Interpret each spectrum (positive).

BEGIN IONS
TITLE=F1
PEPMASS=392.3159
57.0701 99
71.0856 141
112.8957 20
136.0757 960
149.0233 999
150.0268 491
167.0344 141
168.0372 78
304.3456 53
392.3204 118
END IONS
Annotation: Small ions: 71.0856 C5H11+, 57.0701 C4H9+. RT 7.4 min.

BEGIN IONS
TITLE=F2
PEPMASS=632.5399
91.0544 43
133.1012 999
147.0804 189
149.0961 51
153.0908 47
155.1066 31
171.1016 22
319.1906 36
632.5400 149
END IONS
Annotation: Small ions: 133.1012 C10H13+. Ranked ion formulas (unconfirmed): C36H75NO5P+, score 0.09. RT 7.4 min.

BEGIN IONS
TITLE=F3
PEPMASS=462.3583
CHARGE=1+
112.8958 30
199.1714 24
212.1008 44
212.1248 157
231.1383 171 C15H19O2+
233.1174 378 C14H17O3+
257.1892 124 C18H25O+
277.1439 105 C16H21O4+ (loss of C12H27N)
287.2003 842 C19H27O2+ (loss of C9H21NO2)
289.1797 999 C18H25O3+ (loss of C10H23NO)
304.3289 26
304.3625 33
312.2997 31
313.2527 95 C22H33O+ (loss of C6H15NO3)
333.2062 690 C20H29O4+ (loss of C8H19N)
343.2631 454 C23H35O2+ (loss of C5H13NO2)
389.2686 113 C24H37O4+ (loss of C4H11N)
END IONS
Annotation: C28H48NO4+; most likely C28H44O4 as [M+NH4]+. No structure assigned. Class: Benzene and substituted derivatives. (p = 0.83). RT 7.4 min.

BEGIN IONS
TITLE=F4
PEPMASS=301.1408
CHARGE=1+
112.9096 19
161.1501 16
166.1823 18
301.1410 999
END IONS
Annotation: Ion formula probably C16H22NaO4+. RT 7.4 min.

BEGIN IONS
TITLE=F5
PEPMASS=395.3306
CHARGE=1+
57.0699 222 C4H9+
69.0700 999 C5H9+
83.0854 278 C6H11+
95.0859 50 C7H11+
111.1168 51 C8H15+
120.8425 55
125.1323 327 C9H17+
150.0257 51
199.1493 66 C15H19+ (loss of C13H24O)
211.1488 50 C16H19+ (loss of C12H24O)
251.1791 213 C19H23+ (loss of C9H20O)
253.1954 99 C19H25+ (loss of C9H18O)
269.1891 80 C19H25O+ (loss of C9H18)
293.2245 65
304.3492 397
311.2359 90 C22H31O+ (loss of C6H12)
377.3174 216
395.3295 687 C28H43O+ precursor
END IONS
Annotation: C28H43O+; most likely C28H42O as [M+H]+. No structure assigned. Class: Steroids and steroid derivatives. (p = 0.73). RT 7.4 min.
Structure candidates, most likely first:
- CC(C)C(C)C=CC(C)C1CC=C2C3=C(CCC21C)C1(C)CCC(O)CC1=CC3 as [M+H]+, p=34%
- Cerevisterol, CC(C)C(C)C=CC(C)C1CCC2C3=CC(O)C4(O)CC(O)CCC4(C)C3CCC21C as [M+H-2H2O]+, p=14%
- not listed, p=52%

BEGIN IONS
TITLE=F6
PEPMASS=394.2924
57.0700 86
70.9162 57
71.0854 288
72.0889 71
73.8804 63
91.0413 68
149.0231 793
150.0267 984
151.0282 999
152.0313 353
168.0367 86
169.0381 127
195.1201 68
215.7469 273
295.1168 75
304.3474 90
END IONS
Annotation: Small ions: 71.0854 C5H11+, 57.0700 C4H9+. RT 7.5 min.

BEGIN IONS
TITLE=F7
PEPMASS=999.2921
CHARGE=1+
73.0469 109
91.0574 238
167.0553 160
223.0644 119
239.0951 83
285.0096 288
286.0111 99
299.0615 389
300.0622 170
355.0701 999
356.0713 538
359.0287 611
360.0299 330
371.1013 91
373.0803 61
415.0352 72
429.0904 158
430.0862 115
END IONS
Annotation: Likely siloxane background ion. (p = 0.95). RT 7.5 min.

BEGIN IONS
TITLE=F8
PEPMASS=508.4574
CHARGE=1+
71.0855 124 C5H11+
85.1014 194 C6H13+
89.0598 999
99.8757 56
133.0862 522
172.0056 59
177.1123 74
239.1496 101 C10H23O6+
294.1981 53
304.3548 71
END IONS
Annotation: C28H62NO6+; most likely C28H58O6 as [M+NH4]+. No structure assigned. Class: Organooxygen compounds. (p = 0.89). RT 7.5 min.
Structure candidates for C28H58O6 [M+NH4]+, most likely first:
- 2-[2-[2-[2-(2-octadecoxyethoxy)ethoxy]ethoxy]ethoxy]ethanol, CCCCCCCCCCCCCCCCCCOCCOCCOCCOCCOCCO, p=49%
- not listed, p=51%

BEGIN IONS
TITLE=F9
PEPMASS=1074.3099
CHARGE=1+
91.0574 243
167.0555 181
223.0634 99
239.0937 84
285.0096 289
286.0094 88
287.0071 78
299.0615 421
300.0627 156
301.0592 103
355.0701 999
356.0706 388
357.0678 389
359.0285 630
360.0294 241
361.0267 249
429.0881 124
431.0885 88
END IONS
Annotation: Likely siloxane background ion. (p = 0.95). RT 7.5 min.

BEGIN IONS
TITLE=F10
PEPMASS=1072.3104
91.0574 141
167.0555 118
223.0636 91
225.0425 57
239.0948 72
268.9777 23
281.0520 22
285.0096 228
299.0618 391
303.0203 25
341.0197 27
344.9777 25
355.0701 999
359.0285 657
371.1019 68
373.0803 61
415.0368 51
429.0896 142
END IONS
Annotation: Likely siloxane background ion. (p = 0.95). RT 7.5 min.

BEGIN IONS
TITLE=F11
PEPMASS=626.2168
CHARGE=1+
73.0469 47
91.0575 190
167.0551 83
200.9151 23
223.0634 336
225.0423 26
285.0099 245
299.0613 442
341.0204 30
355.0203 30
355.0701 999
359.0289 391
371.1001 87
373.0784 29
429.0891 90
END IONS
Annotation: Likely siloxane background ion. (p = 0.95). RT 7.5 min.

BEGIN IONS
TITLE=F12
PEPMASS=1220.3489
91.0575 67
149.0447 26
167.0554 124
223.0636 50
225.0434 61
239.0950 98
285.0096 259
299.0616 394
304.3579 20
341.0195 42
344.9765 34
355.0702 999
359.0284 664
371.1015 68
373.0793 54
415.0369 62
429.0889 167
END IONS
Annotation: Likely siloxane background ion. (p = 0.95). RT 7.5 min.

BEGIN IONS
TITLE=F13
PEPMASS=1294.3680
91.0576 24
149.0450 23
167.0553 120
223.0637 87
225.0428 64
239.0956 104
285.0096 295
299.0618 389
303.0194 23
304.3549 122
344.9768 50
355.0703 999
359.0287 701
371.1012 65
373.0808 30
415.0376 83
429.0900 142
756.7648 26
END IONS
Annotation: Likely siloxane background ion. (p = 0.95). RT 7.6 min.

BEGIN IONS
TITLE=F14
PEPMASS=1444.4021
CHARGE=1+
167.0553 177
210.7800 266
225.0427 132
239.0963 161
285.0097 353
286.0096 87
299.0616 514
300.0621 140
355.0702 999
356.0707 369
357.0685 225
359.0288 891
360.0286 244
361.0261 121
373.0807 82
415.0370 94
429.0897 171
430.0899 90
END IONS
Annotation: Likely siloxane background ion. (p = 0.95). RT 7.6 min.

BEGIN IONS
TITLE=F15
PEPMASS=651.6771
59.0330 27
164.9168 38
193.8212 25
225.1471 30
226.9521 124
243.9426 28
304.3185 29
304.3535 176
326.3417 999 C21H44NO+
326.3734 27
END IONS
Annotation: Ion formula probably C42H87N2O2+. (p = 0.51). RT 7.6 min.

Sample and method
Organism: Komagataella phaffii
Mass spectrometer: Q Exactive HF
Run details: material: yeast cells lipid extract; method: 2D HILIC-RP LC-MS/MS, positive mode, Q Exactive HF, data-dependent
Title: Komagataella phaffii lipids 2D RP HILIC
Repository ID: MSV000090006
